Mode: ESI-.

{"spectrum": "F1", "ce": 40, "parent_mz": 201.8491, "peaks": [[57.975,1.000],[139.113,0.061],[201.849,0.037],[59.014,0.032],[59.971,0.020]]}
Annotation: Likely inorganic or metal-containing ion. Estimated probability 0.80. Observed at 670 s.

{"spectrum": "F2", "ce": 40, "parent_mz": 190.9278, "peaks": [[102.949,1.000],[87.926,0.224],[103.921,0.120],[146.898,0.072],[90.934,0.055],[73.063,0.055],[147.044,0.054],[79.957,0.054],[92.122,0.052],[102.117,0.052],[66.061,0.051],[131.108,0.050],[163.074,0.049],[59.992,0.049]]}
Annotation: Likely inorganic or metal-containing ion. Estimated probability 0.80. The spectrum may be mixed. Observed at 671 s.

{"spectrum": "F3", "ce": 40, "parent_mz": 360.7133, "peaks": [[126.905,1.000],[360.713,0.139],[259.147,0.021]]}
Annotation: Likely inorganic or metal-containing ion. Estimated probability 0.65. Observed at 672 s.

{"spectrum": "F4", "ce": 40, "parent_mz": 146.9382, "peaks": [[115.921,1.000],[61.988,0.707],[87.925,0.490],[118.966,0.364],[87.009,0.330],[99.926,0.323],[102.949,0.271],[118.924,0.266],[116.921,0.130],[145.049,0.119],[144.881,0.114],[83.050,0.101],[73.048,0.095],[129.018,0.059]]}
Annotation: Likely inorganic or metal-containing ion. Estimated probability 0.80. The spectrum may be mixed. Observed at 672 s.

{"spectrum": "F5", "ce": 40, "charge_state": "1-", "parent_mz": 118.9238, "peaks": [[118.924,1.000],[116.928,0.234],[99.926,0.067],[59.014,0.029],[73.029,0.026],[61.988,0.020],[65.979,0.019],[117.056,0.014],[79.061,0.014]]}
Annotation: Likely inorganic or metal-containing ion. Estimated probability 0.80. Observed at 673 s.

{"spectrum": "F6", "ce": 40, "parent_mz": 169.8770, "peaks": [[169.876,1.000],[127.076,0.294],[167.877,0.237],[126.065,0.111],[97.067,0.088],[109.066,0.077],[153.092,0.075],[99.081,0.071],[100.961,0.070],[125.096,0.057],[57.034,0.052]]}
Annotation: No confident formula. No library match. Observed at 673 s.

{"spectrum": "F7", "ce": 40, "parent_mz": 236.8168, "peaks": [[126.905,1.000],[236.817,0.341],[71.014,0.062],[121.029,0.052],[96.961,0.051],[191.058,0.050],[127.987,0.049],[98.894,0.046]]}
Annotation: Likely inorganic or metal-containing ion. Estimated probability 0.65. Observed at 673 s.

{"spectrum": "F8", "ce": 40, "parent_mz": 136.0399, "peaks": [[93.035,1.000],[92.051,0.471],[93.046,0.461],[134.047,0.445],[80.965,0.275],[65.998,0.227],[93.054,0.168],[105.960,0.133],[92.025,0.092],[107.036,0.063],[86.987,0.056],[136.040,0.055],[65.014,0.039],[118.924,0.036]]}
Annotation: Precursor loses HNCO to 93.035, CO2 to 92.051. No confident formula. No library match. The spectrum may be mixed. Observed at 673 s.

{"spectrum": "F9", "ce": 40, "parent_mz": 180.9724, "peaks": [[112.986,1.000,"C2F3O2- (CHNaO2 lost)"],[68.996,0.656,"CF3-"],[178.841,0.144],[86.987,0.137,"CHFNaO2- (C2F2O2 lost)"]]}
Annotation: [M-H+HCOONa]- of C2HF3O2, probably Trifluoroacetic acid, O=C(O)C(F)(F)F. Class: Carboxylic acids and derivatives. Another ion of the same compound would help confirm this. Estimated probability 0.75. Observed at 674 s.

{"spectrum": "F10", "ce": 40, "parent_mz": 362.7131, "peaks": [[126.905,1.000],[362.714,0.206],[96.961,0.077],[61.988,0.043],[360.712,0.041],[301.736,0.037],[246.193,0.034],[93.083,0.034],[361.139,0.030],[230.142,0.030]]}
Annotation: Likely inorganic or metal-containing ion. Estimated probability 0.80. Observed at 674 s.

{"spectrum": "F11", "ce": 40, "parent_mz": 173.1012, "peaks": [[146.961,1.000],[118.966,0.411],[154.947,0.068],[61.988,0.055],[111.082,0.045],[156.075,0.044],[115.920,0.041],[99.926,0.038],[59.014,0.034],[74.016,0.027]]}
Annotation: Likely inorganic or metal-containing ion. Estimated probability 0.80. The spectrum may be mixed. Observed at 674 s.

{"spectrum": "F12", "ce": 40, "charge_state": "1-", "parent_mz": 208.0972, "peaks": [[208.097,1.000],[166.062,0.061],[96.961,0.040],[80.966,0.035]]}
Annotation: Best ion formula, uncertain: C11H14NO3-. Observed at 674 s.

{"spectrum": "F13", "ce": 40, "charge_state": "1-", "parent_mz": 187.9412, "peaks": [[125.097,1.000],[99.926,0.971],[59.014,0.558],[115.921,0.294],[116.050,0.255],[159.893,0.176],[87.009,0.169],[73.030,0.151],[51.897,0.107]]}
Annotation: No confident formula. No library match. Observed at 674 s.

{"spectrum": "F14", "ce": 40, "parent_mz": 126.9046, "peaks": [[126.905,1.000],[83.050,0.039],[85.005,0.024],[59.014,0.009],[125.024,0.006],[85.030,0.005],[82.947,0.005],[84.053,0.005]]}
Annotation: No confident formula. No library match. Observed at 675 s.

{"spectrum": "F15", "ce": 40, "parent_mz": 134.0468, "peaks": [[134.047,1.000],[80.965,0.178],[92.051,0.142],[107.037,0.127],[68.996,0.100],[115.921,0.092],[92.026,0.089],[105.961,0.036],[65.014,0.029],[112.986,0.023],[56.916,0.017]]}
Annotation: Precursor loses HCN to 107.037. No confident formula. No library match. Observed at 675 s.

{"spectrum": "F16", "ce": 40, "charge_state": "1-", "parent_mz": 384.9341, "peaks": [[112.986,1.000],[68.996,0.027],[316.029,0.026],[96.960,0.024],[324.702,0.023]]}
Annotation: Likely inorganic or metal-containing ion. Estimated probability 0.80. Observed at 675 s.

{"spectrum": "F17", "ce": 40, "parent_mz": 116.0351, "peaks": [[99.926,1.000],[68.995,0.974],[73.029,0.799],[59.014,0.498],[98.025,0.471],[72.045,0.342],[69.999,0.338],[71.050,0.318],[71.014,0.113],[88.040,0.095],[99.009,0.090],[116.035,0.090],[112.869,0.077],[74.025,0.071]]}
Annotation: The ion is C4H6NO3-. The spectrum may be mixed. Observed at 675 s.

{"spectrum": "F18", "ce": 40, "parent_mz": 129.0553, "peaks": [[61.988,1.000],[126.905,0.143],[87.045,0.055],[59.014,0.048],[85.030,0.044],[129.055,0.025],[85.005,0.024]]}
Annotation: The ion is C6H9O3-. Some main peaks are unassigned, so the spectrum may be mixed. The spectrum may be mixed. Observed at 676 s.

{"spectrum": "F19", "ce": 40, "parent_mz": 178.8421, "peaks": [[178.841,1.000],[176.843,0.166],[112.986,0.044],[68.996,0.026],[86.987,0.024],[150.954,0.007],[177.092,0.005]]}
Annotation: Likely inorganic or metal-containing ion. Estimated probability 0.80. Observed at 676 s.

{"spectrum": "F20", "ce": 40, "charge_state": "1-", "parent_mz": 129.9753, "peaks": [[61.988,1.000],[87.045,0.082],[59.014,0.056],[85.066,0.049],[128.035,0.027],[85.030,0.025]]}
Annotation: No confident formula. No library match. Observed at 676 s.

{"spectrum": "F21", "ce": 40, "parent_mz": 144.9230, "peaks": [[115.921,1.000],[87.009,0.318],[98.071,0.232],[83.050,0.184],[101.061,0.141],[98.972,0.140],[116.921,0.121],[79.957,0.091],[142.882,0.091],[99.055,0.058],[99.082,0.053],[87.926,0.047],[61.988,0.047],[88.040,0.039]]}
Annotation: Probably not a sample metabolite as such: iron adduct ion, FeC2HO4-. Estimated probability 0.87. The spectrum may be mixed. Observed at 677 s.

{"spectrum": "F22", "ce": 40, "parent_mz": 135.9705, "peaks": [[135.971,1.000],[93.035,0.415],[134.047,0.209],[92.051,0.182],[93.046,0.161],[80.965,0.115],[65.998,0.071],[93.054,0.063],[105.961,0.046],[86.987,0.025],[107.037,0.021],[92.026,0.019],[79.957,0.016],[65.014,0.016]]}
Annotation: Likely formula C2H3NO4S ([M-H]-, ion C2H2NO4S-). Observed at 678 s.

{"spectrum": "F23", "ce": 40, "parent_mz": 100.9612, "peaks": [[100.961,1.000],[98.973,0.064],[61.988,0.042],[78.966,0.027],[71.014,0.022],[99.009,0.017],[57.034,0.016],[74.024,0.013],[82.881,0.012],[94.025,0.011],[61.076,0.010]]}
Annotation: No confident formula. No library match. Observed at 678 s.

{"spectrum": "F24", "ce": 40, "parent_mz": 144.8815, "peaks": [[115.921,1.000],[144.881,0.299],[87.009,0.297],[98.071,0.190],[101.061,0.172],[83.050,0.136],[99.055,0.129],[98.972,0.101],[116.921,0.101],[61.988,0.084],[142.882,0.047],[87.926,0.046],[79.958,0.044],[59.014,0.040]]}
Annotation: No confident formula. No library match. The spectrum may be mixed. Observed at 678 s.

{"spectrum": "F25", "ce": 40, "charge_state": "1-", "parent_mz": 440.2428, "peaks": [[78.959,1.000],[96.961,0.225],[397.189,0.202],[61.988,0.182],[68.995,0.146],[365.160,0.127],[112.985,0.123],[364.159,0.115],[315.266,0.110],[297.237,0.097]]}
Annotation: Tentative formulas, best first: C18H40N3O5P2- (61% of fragment height). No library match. Observed at 678 s.

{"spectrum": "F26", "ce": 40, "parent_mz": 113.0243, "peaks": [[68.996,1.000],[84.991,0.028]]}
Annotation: Likely formula C5H6O3 ([M-H]-, ion C5H5O3-). Some main peaks are unassigned, so the spectrum may be mixed. The spectrum may be mixed. Observed at 678 s.

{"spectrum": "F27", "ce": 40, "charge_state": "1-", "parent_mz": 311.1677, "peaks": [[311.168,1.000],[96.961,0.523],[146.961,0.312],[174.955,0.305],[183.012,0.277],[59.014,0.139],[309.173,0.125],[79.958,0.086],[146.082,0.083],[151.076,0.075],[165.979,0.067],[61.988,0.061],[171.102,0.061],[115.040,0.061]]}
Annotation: Best ion formula, uncertain: C17H27O3S-. The call may need more than this one scan. Observed at 678 s.

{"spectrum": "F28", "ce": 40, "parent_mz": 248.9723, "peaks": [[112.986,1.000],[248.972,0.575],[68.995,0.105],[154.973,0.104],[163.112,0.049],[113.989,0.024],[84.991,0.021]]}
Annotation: Likely inorganic or metal-containing ion. Estimated probability 0.80. The spectrum may be mixed. Observed at 679 s.

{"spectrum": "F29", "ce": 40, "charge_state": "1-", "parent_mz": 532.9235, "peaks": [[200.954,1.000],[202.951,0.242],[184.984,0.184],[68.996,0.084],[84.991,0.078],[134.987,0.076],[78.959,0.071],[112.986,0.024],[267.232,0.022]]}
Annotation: Likely inorganic or metal-containing ion. Estimated probability 0.80. Observed at 679 s.

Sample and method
Species: Caenorhabditis elegans
Fraction: 4.5-5 min
Method: negative mode
Treatment: heat shock
Sample metadata: fractionation: fraction 4.5-5 min
Dataset: Heatshock response of C. elegans using IROA (II)
Repository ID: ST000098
